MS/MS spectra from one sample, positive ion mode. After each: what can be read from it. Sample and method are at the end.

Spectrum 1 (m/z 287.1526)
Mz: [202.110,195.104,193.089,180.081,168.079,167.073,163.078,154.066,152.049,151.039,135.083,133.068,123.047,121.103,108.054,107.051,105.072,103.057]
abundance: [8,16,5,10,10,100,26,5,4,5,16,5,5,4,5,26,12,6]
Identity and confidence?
Best ion formula, uncertain: C14H23O6+. A better scan would help confirm this. Much of the strong signal is not assigned to this ion. RT 3.0 min.

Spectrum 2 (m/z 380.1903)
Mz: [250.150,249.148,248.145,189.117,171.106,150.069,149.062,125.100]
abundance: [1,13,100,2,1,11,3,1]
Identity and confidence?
Tentative formulas, best first: C20H30NO4S+, score 0.44. RT 3.5 min.

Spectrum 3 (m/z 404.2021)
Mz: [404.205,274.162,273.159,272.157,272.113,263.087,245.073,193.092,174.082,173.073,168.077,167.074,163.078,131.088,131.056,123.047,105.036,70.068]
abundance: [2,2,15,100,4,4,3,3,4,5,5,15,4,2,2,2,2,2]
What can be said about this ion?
Tentative formulas, best first: C21H30N3O3S+, score 0.10. RT 3.5 min.

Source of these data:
Sample origin: Homo sapiens
Acquired on: maXis
Study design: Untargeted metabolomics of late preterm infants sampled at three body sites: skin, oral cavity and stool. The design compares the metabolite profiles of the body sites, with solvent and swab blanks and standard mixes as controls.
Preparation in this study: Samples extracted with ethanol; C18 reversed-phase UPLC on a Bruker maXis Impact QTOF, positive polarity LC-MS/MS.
Clinical group: healthy late preterm infant
Material: oral cavity swab
Method: C18 RP-UPLC maXis Impact positive mode
Accession: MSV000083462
